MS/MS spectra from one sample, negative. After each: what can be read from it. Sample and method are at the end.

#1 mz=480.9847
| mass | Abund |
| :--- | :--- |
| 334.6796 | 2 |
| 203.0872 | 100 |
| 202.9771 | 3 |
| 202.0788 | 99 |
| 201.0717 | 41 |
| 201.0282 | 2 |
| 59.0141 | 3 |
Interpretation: Likely copper adduct ion: CuC16H17NO10Cl-. Estimated probability 0.62. Eluted at 2.9 min. CE 40.

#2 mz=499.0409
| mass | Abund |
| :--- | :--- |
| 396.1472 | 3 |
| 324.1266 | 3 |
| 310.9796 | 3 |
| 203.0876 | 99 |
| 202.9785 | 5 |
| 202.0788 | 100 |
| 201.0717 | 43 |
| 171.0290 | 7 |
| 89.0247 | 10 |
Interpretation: Likely copper adduct ion: CuC13H25N2O12Cl-. Estimated probability 0.60. Eluted at 2.9 min. CE 40.

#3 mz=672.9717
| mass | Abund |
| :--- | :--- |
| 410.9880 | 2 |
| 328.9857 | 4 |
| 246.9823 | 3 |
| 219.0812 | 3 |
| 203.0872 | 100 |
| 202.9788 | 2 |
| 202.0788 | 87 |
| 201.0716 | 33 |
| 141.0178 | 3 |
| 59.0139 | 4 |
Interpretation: Formula candidates: C17H15N4O21P2-, score 0.11. Eluted at 3.0 min. CE 40.

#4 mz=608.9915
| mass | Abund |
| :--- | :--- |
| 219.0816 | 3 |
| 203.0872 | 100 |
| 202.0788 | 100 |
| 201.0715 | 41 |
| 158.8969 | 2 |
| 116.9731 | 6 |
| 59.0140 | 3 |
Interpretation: Formula candidates: C23H14O18P-, score 0.45; C17H15N4O17P2-, score 0.29. Eluted at 3.0 min. CE 40.

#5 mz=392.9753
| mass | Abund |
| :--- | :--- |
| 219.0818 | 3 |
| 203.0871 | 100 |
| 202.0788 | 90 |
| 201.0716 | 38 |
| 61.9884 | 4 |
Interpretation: Formula candidates: C18H11Cl2O4S-, score 0.14. Eluted at 3.0 min. CE 40.

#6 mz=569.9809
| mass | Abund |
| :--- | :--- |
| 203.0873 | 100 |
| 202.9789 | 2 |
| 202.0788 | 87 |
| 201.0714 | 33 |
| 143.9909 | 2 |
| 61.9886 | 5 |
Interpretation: Formula candidates: C15H14N3O17P2-, score 0.21. Eluted at 3.0 min. CE 40.

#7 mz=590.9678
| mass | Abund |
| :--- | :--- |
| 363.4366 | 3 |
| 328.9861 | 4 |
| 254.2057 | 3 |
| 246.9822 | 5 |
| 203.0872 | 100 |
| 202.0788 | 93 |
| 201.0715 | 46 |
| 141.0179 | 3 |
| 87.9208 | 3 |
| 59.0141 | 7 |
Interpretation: Fragments with one fitting formula: 59.0141 C2H3O2-. Formula candidates: C18H11N2O19S-, score 0.10. Eluted at 3.1 min. CE 40.

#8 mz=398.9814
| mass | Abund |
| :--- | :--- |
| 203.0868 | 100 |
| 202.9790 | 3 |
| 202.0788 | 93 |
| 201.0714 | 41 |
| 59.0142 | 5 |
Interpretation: Likely copper adduct ion: CuC12H16O9S-. Estimated probability 0.55. Eluted at 3.2 min. CE 40.

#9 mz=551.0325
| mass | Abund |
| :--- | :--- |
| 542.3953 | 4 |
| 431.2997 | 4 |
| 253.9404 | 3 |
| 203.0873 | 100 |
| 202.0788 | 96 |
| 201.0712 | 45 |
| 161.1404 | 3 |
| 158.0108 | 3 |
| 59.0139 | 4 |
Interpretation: Formula candidates: C22H15O17-, score 0.39. Eluted at 3.3 min. CE 40.

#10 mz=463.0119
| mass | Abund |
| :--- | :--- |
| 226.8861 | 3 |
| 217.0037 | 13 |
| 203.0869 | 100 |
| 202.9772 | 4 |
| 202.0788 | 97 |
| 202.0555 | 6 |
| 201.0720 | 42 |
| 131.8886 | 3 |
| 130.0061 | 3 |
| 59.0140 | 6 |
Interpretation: Fragments with one fitting formula: 59.0140 C2H3O2-. Formula candidates: C17H12N4O8PS-, score 0.15. Eluted at 3.4 min. CE 40.

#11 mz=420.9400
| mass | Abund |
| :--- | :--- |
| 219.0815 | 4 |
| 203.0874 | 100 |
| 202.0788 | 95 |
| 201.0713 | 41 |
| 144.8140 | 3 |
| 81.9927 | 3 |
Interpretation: Formula candidates: C19H12BrCl2O2-, score 0.25. Eluted at 3.5 min. CE 40.

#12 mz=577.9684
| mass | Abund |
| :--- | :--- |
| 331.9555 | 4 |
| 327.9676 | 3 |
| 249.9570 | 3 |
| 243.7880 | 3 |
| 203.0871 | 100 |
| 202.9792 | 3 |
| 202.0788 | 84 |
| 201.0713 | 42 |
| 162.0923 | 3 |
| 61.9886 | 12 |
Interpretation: Formula candidates: C13H14N3O19P2-, score 0.32. Eluted at 3.6 min. CE 40.

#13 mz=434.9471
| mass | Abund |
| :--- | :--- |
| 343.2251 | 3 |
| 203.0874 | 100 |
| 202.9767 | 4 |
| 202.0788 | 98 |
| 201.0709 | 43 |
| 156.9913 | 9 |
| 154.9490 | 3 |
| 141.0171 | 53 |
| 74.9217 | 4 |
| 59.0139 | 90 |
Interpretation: Likely salt cluster ion: C8H15O12PNaK2-. Estimated probability 0.79. Eluted at 3.7 min. CE 40.

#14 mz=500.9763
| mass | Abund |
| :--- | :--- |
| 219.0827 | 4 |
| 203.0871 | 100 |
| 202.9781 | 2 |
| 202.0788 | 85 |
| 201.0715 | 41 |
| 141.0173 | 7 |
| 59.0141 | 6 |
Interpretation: Likely copper adduct ion: CuC13H16N3O12S-. Estimated probability 0.62. Eluted at 3.8 min. CE 40.

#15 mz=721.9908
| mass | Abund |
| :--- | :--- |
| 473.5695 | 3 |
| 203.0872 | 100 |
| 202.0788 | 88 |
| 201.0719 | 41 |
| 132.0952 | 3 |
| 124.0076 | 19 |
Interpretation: Formula candidates: C22H18N3O21P2-, score 0.42. Eluted at 4.0 min. CE 40.

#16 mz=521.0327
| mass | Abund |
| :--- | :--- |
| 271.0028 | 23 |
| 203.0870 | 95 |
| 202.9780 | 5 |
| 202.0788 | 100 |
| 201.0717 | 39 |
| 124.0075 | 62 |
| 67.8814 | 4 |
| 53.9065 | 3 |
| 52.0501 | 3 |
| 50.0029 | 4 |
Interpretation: Formula candidates: C12H19N4O15P2-, score 0.71. Top candidate: [M-H]- of C12H20N4O15P2. Eluted at 4.1 min. CE 40.

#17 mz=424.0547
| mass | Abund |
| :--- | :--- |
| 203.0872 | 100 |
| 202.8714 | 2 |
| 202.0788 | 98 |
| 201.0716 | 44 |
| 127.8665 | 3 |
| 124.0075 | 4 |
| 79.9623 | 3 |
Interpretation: No annotation. Eluted at 4.1 min. CE 40.

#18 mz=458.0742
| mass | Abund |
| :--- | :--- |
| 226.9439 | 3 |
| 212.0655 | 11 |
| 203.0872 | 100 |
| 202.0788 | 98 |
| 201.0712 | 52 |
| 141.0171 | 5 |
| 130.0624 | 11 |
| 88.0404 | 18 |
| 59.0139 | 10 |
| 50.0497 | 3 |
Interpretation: Fragments with one fitting formula: 88.0404 C3H6NO2-, 59.0139 C2H3O2-. Eluted at 4.1 min. CE 40.

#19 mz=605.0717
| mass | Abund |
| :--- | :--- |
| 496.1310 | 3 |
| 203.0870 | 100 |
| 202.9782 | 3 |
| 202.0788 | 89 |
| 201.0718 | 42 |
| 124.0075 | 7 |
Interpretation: Formula candidates: C17H27N4O14P2S-, score 0.19. Eluted at 4.1 min. CE 40.

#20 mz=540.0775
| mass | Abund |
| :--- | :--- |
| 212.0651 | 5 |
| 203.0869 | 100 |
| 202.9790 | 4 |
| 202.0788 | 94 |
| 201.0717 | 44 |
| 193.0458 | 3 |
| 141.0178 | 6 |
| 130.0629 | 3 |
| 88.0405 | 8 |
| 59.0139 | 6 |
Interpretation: Fragments with one fitting formula: 88.0405 C3H6NO2-, 59.0139 C2H3O2-. Eluted at 4.1 min. CE 40.

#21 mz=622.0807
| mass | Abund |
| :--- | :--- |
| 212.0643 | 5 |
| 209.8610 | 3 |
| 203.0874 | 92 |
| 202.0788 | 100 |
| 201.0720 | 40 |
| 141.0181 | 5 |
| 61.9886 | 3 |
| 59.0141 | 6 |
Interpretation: Fragments with one fitting formula: 59.0141 C2H3O2-. Eluted at 4.1 min. CE 40.

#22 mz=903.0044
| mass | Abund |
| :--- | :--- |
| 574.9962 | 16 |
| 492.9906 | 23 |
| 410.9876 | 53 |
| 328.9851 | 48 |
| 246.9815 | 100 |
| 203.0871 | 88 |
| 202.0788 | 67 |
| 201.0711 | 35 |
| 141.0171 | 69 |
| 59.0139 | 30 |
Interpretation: Likely salt cluster ion: C18H29N2O25Na10-. Estimated probability 0.51. Eluted at 4.2 min. CE 40.

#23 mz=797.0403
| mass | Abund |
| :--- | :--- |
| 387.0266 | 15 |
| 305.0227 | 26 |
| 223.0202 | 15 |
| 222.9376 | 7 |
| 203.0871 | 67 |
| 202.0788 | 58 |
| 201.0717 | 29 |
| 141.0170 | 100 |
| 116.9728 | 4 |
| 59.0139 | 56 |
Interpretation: Likely salt cluster ion: C20H30O20Na9-. Estimated probability 0.65. Eluted at 4.3 min. CE 40.

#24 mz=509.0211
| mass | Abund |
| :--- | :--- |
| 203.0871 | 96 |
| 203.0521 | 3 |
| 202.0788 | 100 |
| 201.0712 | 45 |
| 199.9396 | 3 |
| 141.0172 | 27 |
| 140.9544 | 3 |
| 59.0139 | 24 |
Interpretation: Likely copper adduct ion: CuC15H18N4O12-. Estimated probability 0.65. Eluted at 4.3 min. CE 40.

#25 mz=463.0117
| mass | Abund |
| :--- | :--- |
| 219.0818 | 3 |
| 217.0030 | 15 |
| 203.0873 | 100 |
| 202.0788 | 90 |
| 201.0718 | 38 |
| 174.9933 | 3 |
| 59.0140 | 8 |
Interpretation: Fragments with one fitting formula: 59.0140 C2H3O2-. Formula candidates: C17H12N4O8PS-, score 0.11. Eluted at 4.3 min. CE 40.

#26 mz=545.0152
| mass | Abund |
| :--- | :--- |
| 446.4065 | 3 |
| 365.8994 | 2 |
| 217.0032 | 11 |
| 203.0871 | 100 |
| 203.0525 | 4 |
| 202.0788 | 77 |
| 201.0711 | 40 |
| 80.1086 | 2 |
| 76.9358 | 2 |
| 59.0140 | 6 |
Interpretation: Fragments with one fitting formula: 59.0140 C2H3O2-. Formula candidates: C12H22N2O16PS2-, score 0.22. Eluted at 4.5 min. CE 40.

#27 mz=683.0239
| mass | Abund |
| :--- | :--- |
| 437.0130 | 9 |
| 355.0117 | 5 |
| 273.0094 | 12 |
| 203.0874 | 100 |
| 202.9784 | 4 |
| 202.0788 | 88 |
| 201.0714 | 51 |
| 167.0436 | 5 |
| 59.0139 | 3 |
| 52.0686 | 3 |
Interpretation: Not annotated. Eluted at 4.5 min. CE 40.

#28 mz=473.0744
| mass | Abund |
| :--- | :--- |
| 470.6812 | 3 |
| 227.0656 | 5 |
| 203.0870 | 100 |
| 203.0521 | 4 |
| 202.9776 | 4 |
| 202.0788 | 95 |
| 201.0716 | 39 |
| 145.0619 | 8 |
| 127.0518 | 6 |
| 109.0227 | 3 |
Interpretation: Fragments with one fitting formula: 145.0619 C5H9N2O3-, 127.0518 C5H7N2O2-. Eluted at 4.5 min. CE 40.

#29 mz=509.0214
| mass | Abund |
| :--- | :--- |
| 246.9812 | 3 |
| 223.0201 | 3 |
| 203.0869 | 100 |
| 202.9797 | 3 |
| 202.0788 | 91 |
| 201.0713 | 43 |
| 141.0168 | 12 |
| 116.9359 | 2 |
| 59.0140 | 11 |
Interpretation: Likely copper adduct ion: CuC15H18N4O12-. Estimated probability 0.65. Eluted at 4.8 min. CE 40.

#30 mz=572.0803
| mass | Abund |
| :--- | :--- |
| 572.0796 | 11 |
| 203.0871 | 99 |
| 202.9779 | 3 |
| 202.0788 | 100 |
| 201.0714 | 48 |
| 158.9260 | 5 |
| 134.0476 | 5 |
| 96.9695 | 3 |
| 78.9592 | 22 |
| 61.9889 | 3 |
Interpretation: [M-H]- of C16H25N5O14P2; a weak lead is CC1OC(OP(=O)(O)OP(=O)(O)OCC2OC(n3cnc4c(N)ncnc43)C(O)C2O)C(O)C(O)C1O or something close to it. Estimated probability 0.52. Eluted at 5.0 min. CE 40.
Peaks: 572.0796 C16H24N5O14P2- precursor | 134.0476 C5H4N5- | 78.9592 O3P-
Possible structures for C16H25N5O14P2 [M-H]- (probability): CC1OC(OP(=O)(O)OP(=O)(O)OCC2OC(n3cnc4c(N)ncnc43)C(O)C2O)C(O)C(O)C1O 21% | COC1OC(COP(=O)(O)OP(=O)(O)OCC2OC(n3cnc4c(N)ncnc43)C(O)C2O)C(O)C1O 5% | something else 74%

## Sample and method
Mass spectrometer: Thermo Orbitrap Exploris 120
Preparation in this study: 25 mg colon homogenized in 80% methanol, extracted at -20°C, dried, reconstituted; HILIC (Atlantis BEH Z-HILIC) LC-MS on Orbitrap Exploris 120, negative ESI, m/z 70-1050; pooled QC.
Run type: pooled QC
Method: QC scan range m/z 390-1050
Sample: material: Colon; chromatography: HILIC; Atlantis Premier BEH Z-HILIC Column (2.1 × 100 mm, 1.7 μm)
Study: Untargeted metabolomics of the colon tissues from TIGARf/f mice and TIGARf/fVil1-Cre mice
